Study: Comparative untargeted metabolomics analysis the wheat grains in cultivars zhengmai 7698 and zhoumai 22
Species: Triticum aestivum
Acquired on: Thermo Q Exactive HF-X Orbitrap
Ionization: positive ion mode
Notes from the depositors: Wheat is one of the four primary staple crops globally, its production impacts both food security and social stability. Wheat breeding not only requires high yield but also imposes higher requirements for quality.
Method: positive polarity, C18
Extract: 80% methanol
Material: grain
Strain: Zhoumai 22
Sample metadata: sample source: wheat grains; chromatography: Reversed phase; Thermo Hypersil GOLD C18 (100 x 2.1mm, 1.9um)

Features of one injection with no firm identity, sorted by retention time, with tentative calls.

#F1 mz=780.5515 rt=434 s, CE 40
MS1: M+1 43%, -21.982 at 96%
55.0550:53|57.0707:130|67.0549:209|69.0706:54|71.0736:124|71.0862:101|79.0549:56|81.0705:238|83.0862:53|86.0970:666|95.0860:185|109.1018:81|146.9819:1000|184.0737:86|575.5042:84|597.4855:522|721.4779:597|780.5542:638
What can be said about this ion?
Ion C42H80NNaO8P+, likely [M+Na]+ of C42H80NO8P; structure open. Likely class: Glycerophospholipids.
Annotated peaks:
55.0550 C4H7+
57.0707 C4H9+
67.0549 C5H7+
69.0706 C5H9+
71.0862 C5H11+
79.0549 C6H7+
81.0705 C6H9+
83.0862 C6H11+
86.0970 C5H12N+
95.0860 C7H11+
109.1018 C8H13+
146.9819 C2H5NaO4P+
721.4779 C39H71NaO8P+ (loss of C3H9N)
780.5542 C42H80NNaO8P+ precursor

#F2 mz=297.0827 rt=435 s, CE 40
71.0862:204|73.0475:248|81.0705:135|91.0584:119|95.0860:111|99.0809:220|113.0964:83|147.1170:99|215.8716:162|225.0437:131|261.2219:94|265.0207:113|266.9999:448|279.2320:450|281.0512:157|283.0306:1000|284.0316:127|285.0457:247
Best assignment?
Likely metal adduct ion. This scan alone may not settle the call. The spectrum may be mixed.

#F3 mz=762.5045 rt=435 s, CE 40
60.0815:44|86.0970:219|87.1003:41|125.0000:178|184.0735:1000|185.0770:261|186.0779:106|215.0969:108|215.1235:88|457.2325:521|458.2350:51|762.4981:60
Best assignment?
Ion formula probably C41H74NNaO8P+. The spectrum may be mixed.
Annotated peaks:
60.0815 C3H10N+
86.0970 C5H12N+
457.2325 C21H39NaO7P+
762.4981 C41H74NNaO8P+ precursor

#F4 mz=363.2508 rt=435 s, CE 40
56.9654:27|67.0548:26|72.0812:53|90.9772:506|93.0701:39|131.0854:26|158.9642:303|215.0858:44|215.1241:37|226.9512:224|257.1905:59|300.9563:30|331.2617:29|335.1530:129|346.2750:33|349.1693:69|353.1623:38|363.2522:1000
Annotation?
Small ions: 131.0854 C10H11+, 93.0701 C7H9+, 72.0812 C4H10N+, 67.0548 C5H7+. The spectrum may be mixed.

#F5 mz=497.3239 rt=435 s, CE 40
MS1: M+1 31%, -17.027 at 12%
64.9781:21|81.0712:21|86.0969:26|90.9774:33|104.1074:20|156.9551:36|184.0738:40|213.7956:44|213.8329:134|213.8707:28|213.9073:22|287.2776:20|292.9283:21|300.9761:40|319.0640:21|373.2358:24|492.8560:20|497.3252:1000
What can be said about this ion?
Small ions: 104.1074 C5H14NO+, 86.0969 C5H12N+.

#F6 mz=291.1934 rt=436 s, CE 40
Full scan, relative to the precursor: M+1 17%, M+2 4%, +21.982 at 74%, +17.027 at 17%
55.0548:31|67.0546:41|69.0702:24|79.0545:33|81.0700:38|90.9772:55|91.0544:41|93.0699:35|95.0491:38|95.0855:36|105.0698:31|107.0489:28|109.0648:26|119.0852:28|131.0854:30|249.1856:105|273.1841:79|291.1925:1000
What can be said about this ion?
Mass differences fit H2O to 273.1841. Small ions: 131.0854 C10H11+, 119.0852 C9H11+, 95.0855 C7H11+, 93.0699 C7H9+, 91.0544 C7H7+, 81.0700 C6H9+, 79.0545 C6H7+, 69.0702 C5H9+, 67.0546 C5H7+, 55.0548 C4H7+. Commonly read as 91.0544 (benzyl or tropylium), though other structures fit.

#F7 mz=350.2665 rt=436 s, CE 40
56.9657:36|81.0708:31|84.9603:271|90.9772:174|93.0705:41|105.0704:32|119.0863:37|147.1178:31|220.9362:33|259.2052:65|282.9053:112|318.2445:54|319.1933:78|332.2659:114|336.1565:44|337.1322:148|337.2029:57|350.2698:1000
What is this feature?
Small ions: 147.1178 C11H15+, 119.0863 C9H11+, 105.0704 C8H9+, 93.0705 C7H9+, 81.0708 C6H9+. The spectrum may be mixed.

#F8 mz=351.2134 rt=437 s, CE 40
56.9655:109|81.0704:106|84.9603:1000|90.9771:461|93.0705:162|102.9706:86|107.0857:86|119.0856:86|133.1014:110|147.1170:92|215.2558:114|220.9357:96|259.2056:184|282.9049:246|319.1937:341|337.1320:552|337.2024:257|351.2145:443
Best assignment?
Ion formula probably C18H32NaO5+. The spectrum may be mixed.

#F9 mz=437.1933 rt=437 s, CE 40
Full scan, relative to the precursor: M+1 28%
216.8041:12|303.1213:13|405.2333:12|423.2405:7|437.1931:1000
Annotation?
Ion formula probably C24H30NaO6+.

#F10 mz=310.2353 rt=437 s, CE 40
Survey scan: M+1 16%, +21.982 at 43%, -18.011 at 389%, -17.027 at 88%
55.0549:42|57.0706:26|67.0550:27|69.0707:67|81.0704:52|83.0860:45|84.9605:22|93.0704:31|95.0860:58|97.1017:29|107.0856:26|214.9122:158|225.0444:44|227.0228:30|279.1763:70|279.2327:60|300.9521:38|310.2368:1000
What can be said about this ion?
Small ions: 107.0856 C8H11+, 97.1017 C7H13+, 95.0860 C7H11+, 93.0704 C7H9+, 83.0860 C6H11+, 81.0704 C6H9+, 69.0707 C5H9+, 67.0550 C5H7+, 57.0706 C4H9+, 55.0549 C4H7+.

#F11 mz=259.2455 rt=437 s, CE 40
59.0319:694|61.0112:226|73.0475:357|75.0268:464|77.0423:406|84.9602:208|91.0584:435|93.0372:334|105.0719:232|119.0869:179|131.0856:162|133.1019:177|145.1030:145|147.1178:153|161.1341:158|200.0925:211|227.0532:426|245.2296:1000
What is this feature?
No annotation. The spectrum may be mixed.

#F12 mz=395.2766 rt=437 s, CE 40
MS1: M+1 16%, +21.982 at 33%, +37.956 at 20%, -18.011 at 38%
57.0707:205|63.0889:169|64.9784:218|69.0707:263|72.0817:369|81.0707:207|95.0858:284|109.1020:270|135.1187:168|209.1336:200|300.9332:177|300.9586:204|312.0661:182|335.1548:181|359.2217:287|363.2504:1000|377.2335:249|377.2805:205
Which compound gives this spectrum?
Mass differences fit CH4O to 363.2504. Small ions: 109.1020 C8H13+, 95.0858 C7H11+, 81.0707 C6H9+, 72.0817 C4H10N+, 69.0707 C5H9+, 57.0707 C4H9+.

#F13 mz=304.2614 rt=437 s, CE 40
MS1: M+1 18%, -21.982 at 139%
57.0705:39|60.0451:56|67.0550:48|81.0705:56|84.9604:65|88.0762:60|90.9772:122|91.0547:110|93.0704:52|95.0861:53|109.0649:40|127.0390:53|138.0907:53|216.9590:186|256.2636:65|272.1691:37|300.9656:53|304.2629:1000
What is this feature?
Ion formula C18H35NNaO+; adduct and structure open. Likely class: Fatty Acyls. This ion alone may not settle the call.
Annotated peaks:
57.0705 C4H9+
60.0451 C2H6NO+
67.0550 C5H7+
81.0705 C6H9+
88.0762 C4H10NO+
91.0547 C7H7+
93.0704 C7H9+
95.0861 C7H11+
109.0649 C7H9O+ (loss of C11H26NNa)
256.2636 C16H34NO+ (loss of C2HNa)
304.2629 C18H35NNaO+ precursor

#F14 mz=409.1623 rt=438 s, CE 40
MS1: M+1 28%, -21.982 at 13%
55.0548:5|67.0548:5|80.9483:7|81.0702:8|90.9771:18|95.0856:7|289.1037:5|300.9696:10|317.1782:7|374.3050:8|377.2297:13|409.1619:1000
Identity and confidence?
Ion formula probably C22H26NaO6+. This scan alone may not settle the call.

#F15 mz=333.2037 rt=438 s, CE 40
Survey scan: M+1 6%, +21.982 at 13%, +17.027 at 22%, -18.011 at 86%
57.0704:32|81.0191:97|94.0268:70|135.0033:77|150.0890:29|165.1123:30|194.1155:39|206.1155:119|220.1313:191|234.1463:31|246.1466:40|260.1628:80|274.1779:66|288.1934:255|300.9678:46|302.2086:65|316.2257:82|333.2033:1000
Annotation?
Small ions: 57.0704 C4H9+.

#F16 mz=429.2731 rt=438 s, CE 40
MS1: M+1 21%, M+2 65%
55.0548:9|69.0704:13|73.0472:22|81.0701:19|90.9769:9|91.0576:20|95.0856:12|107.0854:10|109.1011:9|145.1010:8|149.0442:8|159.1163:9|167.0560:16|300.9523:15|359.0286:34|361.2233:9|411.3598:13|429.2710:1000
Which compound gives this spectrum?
Small ions: 145.1010 C11H13+, 109.1011 C8H13+, 107.0854 C8H11+, 95.0856 C7H11+, 81.0701 C6H9+, 69.0704 C5H9+, 55.0548 C4H7+.

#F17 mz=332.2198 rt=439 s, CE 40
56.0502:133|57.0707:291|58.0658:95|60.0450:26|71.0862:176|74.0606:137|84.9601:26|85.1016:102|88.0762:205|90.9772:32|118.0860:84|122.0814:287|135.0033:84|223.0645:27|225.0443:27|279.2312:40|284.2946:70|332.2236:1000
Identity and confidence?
Ion formula probably C20H30NO3+. The spectrum may be mixed.
Annotated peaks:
56.0502 C3H6N+
57.0707 C4H9+
58.0658 C3H8N+
60.0450 C2H6NO+
71.0862 C5H11+
74.0606 C3H8NO+
85.1016 C6H13+
88.0762 C4H10NO+
118.0860 C5H12NO2+
122.0814 C4H12NO3+
332.2236 C20H30NO3+ precursor

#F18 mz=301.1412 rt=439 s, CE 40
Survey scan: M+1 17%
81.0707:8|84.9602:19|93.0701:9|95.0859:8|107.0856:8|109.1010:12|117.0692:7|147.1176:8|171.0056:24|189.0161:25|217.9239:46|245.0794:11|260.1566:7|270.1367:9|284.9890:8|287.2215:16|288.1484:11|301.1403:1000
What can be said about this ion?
Ion formula probably C16H22NaO4+.
Candidates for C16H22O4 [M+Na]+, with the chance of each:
Dibutyl phthalate, CCCCOC(=O)c1ccccc1C(=O)OCCCC: 39%
MEHP, CCCCC(CC)COC(=O)c1ccccc1C(=O)O: 11%
Octyl hydrogen phthalate, CCCCCCCCOC(=O)c1ccccc1C(=O)O: 8%
Diisobutyl phthalate, CC(C)COC(=O)c1ccccc1C(=O)OCC(C)C: 4%
none of these: 38%
Annotated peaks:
81.0707 C6H9+
93.0701 C7H9+
95.0859 C7H11+
107.0856 C8H11+ (loss of C8H11NaO4)
109.1010 C8H13+ (loss of C8H9NaO4)
147.1176 C11H15+ (loss of C5H7NaO4)
189.0161 C8H6NaO4+ (loss of C8H16)
245.0794 C12H14NaO4+ (loss of C4H8)
301.1403 C16H22NaO4+ precursor

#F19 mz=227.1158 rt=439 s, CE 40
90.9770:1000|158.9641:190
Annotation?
Ion formula C12H16N2NaO+; adduct and structure open. This ion alone may not settle the call. Much of the strong signal is not assigned to this ion. The spectrum may be mixed.

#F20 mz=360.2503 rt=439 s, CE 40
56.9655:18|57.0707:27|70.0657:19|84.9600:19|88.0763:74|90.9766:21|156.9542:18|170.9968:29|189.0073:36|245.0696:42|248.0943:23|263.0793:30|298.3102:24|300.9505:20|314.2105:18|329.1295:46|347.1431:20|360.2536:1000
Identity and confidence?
Ion formula probably C20H35NNaO3+. This ion alone may not settle the call. The spectrum may be mixed.

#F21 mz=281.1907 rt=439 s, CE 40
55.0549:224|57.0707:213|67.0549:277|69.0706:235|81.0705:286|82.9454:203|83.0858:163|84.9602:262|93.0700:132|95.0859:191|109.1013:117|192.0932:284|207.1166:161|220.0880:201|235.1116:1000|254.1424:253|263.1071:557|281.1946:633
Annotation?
Small ions: 109.1013 C8H13+, 95.0859 C7H11+, 93.0700 C7H9+, 83.0858 C6H11+, 81.0705 C6H9+, 69.0706 C5H9+, 67.0549 C5H7+, 57.0707 C4H9+, 55.0549 C4H7+. The spectrum may be mixed.

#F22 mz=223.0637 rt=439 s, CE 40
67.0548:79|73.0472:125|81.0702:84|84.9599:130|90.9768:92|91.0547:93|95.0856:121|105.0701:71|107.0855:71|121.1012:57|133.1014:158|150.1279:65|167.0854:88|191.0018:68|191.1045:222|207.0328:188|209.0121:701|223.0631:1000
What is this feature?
Small ions: 107.0855 C8H11+, 105.0701 C8H9+, 95.0856 C7H11+, 91.0547 C7H7+, 81.0702 C6H9+, 67.0548 C5H7+. The spectrum may be mixed.

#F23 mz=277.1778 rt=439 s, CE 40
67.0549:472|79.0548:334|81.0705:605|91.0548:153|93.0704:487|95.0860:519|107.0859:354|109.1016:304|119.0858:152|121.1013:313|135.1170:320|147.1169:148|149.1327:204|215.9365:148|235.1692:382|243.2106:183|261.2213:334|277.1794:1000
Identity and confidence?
Ion formula probably C15H26NaO3+. This scan alone may not settle the call. The spectrum may be mixed.
Annotated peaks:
67.0549 C5H7+
79.0548 C6H7+ (loss of C9H19NaO3)
81.0705 C6H9+ (loss of C9H17NaO3)
91.0548 C7H7+ (loss of C8H19NaO3)
93.0704 C7H9+ (loss of C8H17NaO3)
95.0860 C7H11+ (loss of C8H15NaO3)
107.0859 C8H11+ (loss of C7H15NaO3)
109.1016 C8H13+ (loss of C7H13NaO3)
119.0858 C9H11+ (loss of C6H15NaO3)
121.1013 C9H13+ (loss of C6H13NaO3)
135.1170 C10H15+ (loss of C5H11NaO3)
147.1169 C11H15+ (loss of C4H11NaO3)
149.1327 C11H17+ (loss of C4H9NaO3)
235.1692 C15H23O2+ (loss of H3NaO)
277.1794 C15H26NaO3+ precursor

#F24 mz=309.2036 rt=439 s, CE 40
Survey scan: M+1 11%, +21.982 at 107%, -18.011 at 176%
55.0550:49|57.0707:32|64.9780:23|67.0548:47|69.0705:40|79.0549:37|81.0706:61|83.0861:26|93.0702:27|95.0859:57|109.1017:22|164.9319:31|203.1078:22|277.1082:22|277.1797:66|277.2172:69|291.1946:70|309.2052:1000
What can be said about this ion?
Ion formula probably C16H30NaO4+. This spectrum alone may not be enough to confirm it.
Annotated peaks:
55.0550 C4H7+
57.0707 C4H9+
67.0548 C5H7+
69.0705 C5H9+
79.0549 C6H7+
81.0706 C6H9+
83.0861 C6H11+
93.0702 C7H9+
95.0859 C7H11+
109.1017 C8H13+
291.1946 C16H28NaO3+ (loss of H2O)
309.2052 C16H30NaO4+ precursor

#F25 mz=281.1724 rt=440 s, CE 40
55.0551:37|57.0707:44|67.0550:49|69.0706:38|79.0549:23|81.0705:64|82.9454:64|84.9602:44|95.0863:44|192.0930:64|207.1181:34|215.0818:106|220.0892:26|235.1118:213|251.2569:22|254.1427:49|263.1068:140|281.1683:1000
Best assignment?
Small ions: 95.0863 C7H11+, 81.0705 C6H9+, 79.0549 C6H7+, 69.0706 C5H9+, 67.0550 C5H7+, 57.0707 C4H9+, 55.0551 C4H7+. The spectrum may be mixed.
